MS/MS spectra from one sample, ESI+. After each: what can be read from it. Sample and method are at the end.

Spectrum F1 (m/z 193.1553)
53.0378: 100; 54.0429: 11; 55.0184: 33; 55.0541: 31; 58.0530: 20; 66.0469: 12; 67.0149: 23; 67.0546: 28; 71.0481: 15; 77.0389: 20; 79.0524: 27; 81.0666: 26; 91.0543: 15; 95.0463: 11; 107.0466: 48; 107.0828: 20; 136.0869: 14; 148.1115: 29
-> Small ions: 55.0541 C4H7+. RT 2.2 min.

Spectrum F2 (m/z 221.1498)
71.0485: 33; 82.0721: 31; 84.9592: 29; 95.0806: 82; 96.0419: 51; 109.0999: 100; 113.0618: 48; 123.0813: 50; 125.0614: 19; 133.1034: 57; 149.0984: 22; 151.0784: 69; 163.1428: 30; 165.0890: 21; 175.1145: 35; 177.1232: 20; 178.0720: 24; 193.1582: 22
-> Losses from the precursor: C4H8 to 165.0890. RT 2.2 min.

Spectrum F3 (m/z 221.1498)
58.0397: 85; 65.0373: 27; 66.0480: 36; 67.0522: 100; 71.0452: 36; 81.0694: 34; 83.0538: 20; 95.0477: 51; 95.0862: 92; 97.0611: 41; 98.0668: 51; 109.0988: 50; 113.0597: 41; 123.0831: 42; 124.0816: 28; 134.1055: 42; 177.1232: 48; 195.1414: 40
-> Small ions: 95.0862 C7H11+. RT 2.2 min.

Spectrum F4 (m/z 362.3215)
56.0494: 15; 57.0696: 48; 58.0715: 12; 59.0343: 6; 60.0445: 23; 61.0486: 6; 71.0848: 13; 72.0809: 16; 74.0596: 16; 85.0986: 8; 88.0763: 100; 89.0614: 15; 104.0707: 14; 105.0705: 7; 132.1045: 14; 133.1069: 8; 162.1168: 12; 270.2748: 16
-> Formula candidates: C20H44NO4+ 0.09. Small ions: 104.0707 C4H10NO2+, 88.0763 C4H10NO+, 74.0596 C3H8NO+, 72.0809 C4H10N+, 71.0848 C5H11+, 60.0445 C2H6NO+, 57.0696 C4H9+, 56.0494 C3H6N+. RT 2.2 min.

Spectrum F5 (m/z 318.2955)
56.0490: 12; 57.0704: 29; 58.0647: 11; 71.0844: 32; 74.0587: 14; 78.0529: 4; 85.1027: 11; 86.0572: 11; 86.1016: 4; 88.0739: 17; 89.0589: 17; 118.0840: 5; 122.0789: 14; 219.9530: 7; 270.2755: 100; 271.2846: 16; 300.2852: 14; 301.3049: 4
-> Best ion formula, uncertain: C18H40NO3+. (p = 0.72). RT 2.3 min.
Assigned peaks: 56.0490 C3H6N+; 57.0704 C4H9+; 58.0647 C3H8N+; 71.0844 C5H11+; 74.0587 C3H8NO+; 88.0739 C4H10NO+; 270.2755 C17H36NO+ loss of CH4O2

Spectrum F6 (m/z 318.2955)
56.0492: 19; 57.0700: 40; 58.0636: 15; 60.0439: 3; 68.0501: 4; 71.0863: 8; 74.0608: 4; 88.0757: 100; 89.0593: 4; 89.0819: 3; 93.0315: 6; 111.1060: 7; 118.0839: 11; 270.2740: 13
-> Likely formula C18H40NO3 ([M]+, ion C18H40NO3+). Class: Organonitrogen compounds. (p = 0.70). RT 2.3 min.
Ranked candidates: N,N-bis(2-hydroxyethyl)tetradecan-1-amine oxide, CCCCCCCCCCCCCC[N+]([O-])(CCO)CCO as [M+H]+: 0.07; dodecyl-tris(2-hydroxyethyl)azanium, CCCCCCCCCCCC[N+](CCO)(CCO)CCO as [M]+: 0.03; not listed: 0.90
Assigned peaks: 56.0492 C3H6N+; 57.0700 C4H9+; 58.0636 C3H8N+; 68.0501 C4H6N+; 71.0863 C5H11+; 74.0608 C3H8NO+; 88.0757 C4H10NO+

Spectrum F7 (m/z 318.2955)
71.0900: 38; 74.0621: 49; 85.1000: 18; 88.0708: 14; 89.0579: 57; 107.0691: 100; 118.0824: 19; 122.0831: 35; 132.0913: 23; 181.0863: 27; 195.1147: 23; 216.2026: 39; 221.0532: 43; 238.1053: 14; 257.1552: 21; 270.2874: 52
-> Best ion formula, uncertain: C18H40NO3+. A better scan would help confirm this. RT 2.3 min.

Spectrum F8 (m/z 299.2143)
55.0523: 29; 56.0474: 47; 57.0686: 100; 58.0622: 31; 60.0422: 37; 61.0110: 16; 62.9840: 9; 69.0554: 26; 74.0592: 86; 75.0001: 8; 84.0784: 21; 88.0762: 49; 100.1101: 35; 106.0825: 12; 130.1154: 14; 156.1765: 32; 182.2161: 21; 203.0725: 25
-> Small ions: 100.1101 C6H14N+, 88.0762 C4H10NO+, 74.0592 C3H8NO+, 57.0686 C4H9+. RT 2.3 min.

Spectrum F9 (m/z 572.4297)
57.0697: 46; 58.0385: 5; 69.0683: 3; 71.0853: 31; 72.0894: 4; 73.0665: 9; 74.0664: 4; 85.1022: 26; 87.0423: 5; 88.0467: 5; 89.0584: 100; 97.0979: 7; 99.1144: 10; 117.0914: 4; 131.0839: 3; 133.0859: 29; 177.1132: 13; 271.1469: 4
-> [M+NH4]+ of C28H58O10; a weak lead is CCCCCCCCCCOCCOCCOCCOCCOCCOCCOCCOCCOCCO or something close to it. Class: Organooxygen compounds. (p = 0.52). RT 2.3 min.
Ranked candidates for C28H58O10 [M+NH4]+: CCCCCCCCCCOCCOCCOCCOCCOCCOCCOCCOCCOCCO: 0.52; CC(C)CCCCCCCOCCOCCOCCOCCOCCOCCOCCOCCOCCO: 0.04; not listed: 0.44
Assigned peaks: 57.0697 C4H9+; 71.0853 C5H11+; 85.1022 C6H13+; 87.0423 C4H7O2+; 89.0584 C4H9O2+; 133.0859 C6H13O3+; 177.1132 C8H17O4+

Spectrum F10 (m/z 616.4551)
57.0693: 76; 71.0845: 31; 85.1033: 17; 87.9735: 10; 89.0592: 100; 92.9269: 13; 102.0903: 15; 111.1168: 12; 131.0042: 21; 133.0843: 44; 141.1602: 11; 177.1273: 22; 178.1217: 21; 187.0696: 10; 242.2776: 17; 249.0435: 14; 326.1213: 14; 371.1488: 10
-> Best ion formula, uncertain: C30H66NO11+. A better scan would help confirm this. (p = 0.78). RT 2.3 min.
Assigned peaks: 57.0693 C4H9+; 71.0845 C5H11+; 89.0592 C4H9O2+; 111.1168 C8H15+; 133.0843 C6H13O3+; 177.1273 C12H17O+; 178.1217 C11H16NO+; 249.0435 C5H13O11+

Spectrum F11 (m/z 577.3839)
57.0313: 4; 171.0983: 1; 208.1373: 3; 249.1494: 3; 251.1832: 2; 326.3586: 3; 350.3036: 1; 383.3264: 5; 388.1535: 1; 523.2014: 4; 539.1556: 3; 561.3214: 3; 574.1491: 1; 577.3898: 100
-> Best ion formula, uncertain: C28H58NaO10+. This ion alone may not settle the call. RT 2.3 min.

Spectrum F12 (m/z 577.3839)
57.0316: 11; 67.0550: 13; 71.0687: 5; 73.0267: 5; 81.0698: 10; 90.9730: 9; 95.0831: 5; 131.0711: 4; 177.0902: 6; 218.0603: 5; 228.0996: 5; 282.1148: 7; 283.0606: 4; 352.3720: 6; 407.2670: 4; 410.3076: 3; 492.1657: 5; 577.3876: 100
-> Best ion formula, uncertain: C28H58NaO10+. This ion alone may not settle the call. RT 2.3 min.

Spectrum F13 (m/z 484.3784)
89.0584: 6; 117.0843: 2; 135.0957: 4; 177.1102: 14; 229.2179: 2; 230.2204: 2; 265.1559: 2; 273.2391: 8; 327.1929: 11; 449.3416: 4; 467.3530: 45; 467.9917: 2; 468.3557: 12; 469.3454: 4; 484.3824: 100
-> Best ion formula, uncertain: C24H54NO8+. A better scan would help confirm this. (p = 0.71). RT 2.4 min.
Ranked candidates for C24H50O8 [M+NH4]+: CCCCCCCCCCOCCOCCOCCOCCOCCOCCOCCO: 0.24; not listed: 0.76
Assigned peaks: 89.0584 C4H9O2+; 177.1102 C8H17O4+; 449.3416 C24H49O7+ loss of H2O + NH3; 467.3530 C24H51O8+ loss of NH3; 484.3824 precursor

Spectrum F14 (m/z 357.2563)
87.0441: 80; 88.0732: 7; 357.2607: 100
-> Likely formula C18H38O5 ([M+Na]+, ion C18H38NaO5+). Class: Organooxygen compounds. This ion alone may not settle the call. (p = 0.89). RT 2.4 min.
Assigned peaks: 87.0441 C4H7O2+; 357.2607 precursor

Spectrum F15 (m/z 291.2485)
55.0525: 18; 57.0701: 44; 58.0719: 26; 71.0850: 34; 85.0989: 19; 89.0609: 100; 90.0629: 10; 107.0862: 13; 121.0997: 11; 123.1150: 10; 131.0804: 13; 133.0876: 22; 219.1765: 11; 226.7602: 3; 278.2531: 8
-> Small ions: 89.0609 C4H9O2+, 71.0850 C5H11+, 57.0701 C4H9+, 55.0525 C4H7+. Often a marker: 89.0609 (polyethylene glycol unit); isomers are possible. RT 2.4 min.

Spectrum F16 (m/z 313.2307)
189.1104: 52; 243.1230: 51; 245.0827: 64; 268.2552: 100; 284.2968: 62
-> Best ion formula, uncertain: C16H34NaO4+. This ion alone may not settle the call. RT 2.4 min.

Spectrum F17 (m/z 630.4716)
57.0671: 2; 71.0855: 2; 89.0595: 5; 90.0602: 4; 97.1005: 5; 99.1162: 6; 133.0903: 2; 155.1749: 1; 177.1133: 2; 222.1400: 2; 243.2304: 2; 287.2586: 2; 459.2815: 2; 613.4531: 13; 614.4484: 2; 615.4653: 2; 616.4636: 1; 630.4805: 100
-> Likely formula C31H64O11 ([M+NH4]+, ion C31H68NO11+). Class: Organooxygen compounds. A better scan would help confirm this. (p = 0.77). RT 2.4 min.
Ranked candidates for C31H64O11 [M+NH4]+: CCCCCCCCCCCOCCOCCOCCOCCOCCOCCOCCOCCOCCOCCO: 0.31; CCCCCC(CCCCC)OCCOCCOCCOCCOCCOCCOCCOCCOCCOCCO: 0.03; CCCCCCOCCOCCOCCOCCOCCOCCOCCOCCOCCOCCOCCCCC: 0.03; CCCCCCCCCCCCCOC(O)COCCOCCOCCOCCOCCOCCOCCOCCO: 0.03; not listed: 0.60
Assigned peaks: 71.0855 C5H11+; 89.0595 C4H9O2+; 97.1005 C7H13+; 99.1162 C7H15+; 177.1133 C8H17O4+; 243.2304 C15H31O2+; 287.2586 C17H35O3+; 459.2815 C20H43O11+; 613.4531 C31H65O11+ loss of NH3; 614.4484 C30H64NO11+ loss of CH4; 630.4805 precursor

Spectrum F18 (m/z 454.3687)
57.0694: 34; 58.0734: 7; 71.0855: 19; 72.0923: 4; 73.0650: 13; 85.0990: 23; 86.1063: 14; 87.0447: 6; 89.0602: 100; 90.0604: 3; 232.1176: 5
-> [M+NH4]+ of C23H48O7; a weak lead is CCCCCCCCCCCOCCOCCOCCOCCOCCOCCO or something close to it. Class: Organooxygen compounds. (p = 0.52). RT 2.5 min.
Ranked candidates for C23H48O7 [M+NH4]+: CCCCCCCCCCCOCCOCCOCCOCCOCCOCCO: 0.52; not listed: 0.48
Assigned peaks: 57.0694 C4H9+; 71.0855 C5H11+; 73.0650 C4H9O+; 87.0447 C4H7O2+; 89.0602 C4H9O2+

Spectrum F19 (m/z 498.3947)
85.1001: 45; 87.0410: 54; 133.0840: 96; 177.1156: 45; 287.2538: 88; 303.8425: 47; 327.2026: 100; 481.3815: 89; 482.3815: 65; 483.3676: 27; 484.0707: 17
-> Best ion formula, uncertain: C25H56NO8+. A better scan would help confirm this. RT 2.5 min.

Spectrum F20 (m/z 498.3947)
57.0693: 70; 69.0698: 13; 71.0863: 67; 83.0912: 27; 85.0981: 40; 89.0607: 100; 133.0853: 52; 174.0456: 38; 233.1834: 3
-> [M+NH4]+ of C25H52O8; a weak lead is CCCCCCCCCCCOCCOCCOCCOCCOCCOCCOCCO or something close to it. Class: Organooxygen compounds. (p = 0.51). RT 2.5 min.
Ranked candidates for C25H52O8 [M+NH4]+: CCCCCCCCCCOCC(C)OCCOCCOCCOCCOCCOCCO: 0.30; CCCCCCCCCCCOCCOCCOCCOCCOCCOCCOCCO: 0.12; not listed: 0.58
Assigned peaks: 57.0693 C4H9+; 69.0698 C5H9+; 71.0863 C5H11+; 89.0607 C4H9O2+; 133.0853 C6H13O3+

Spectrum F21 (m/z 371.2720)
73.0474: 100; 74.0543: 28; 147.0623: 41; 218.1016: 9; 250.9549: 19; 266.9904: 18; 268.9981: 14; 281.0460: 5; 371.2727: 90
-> Composition C19H40NaO5+; not identified further. This ion alone may not settle the call. Much of the strong signal is not assigned to this ion. RT 2.5 min.

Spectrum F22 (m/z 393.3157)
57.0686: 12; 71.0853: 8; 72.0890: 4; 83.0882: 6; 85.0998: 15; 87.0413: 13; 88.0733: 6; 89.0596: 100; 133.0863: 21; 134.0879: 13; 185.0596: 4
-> [M+H]+ of C21H44O6; a weak lead is 2-[2-[2-[2-(2-undecoxyethoxy)ethoxy]ethoxy]ethoxy]ethanol, CCCCCCCCCCCOCCOCCOCCOCCOCCO or something close to it. Class: Organooxygen compounds. (p = 0.68). RT 2.5 min.
Ranked candidates for C21H44O6 [M+H]+: 2-[2-[2-[2-(2-undecoxyethoxy)ethoxy]ethoxy]ethoxy]ethanol, CCCCCCCCCCCOCCOCCOCCOCCOCCO: 0.68; not listed: 0.32
Assigned peaks: 57.0686 C4H9+; 71.0853 C5H11+; 85.0998 C6H13+

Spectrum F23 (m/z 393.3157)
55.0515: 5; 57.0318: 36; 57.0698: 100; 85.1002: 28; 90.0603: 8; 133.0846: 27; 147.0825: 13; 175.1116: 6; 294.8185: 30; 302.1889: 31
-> Likely formula C21H44O6 ([M+H]+, ion C21H45O6+). Class: Organooxygen compounds. A better scan would help confirm this. (p = 0.87). RT 2.5 min.
Ranked candidates for C21H44O6 [M+H]+: 2-[2-[2-[2-(2-undecoxyethoxy)ethoxy]ethoxy]ethoxy]ethanol, CCCCCCCCCCCOCCOCCOCCOCCOCCO: 0.44; CCCCCCCCCCOCCOCCOCCOCCOCCOC: 0.04; CCCCCCC(C)CCCOCCOCCOCCOCCOCCO: 0.03; not listed: 0.49
Assigned peaks: 57.0318 C3H5O+; 57.0698 C4H9+; 85.1002 C6H13+; 175.1116 C12H15O+

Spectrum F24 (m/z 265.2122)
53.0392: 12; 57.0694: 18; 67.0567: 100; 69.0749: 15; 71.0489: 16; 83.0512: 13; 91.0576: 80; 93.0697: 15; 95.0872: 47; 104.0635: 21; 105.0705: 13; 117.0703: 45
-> Small ions: 57.0694 C4H9+, 53.0392 C4H5+. RT 2.6 min.

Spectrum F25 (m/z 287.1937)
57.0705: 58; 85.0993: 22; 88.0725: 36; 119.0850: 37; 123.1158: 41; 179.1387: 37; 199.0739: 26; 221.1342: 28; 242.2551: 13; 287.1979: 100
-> Formula candidates: C14H27N2O4+ 0.14. Small ions: 85.0993 C6H13+, 57.0705 C4H9+. RT 2.6 min.

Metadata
Sample origin: Antarctic bacteria
Mass spectrometer: Agilent QTOF
Study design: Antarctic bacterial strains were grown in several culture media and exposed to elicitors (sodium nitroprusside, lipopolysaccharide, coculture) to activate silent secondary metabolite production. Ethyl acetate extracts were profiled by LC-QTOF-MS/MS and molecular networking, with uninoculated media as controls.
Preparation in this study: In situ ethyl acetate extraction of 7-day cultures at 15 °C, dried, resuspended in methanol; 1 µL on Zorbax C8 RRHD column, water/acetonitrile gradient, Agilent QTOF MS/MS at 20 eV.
Sample metadata: medium: ISP4; treatment: sodium nitroprusside (SNP)
Data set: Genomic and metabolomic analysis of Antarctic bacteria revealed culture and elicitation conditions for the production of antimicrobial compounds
Tags: Metabolome, Antarctic, Bacteria
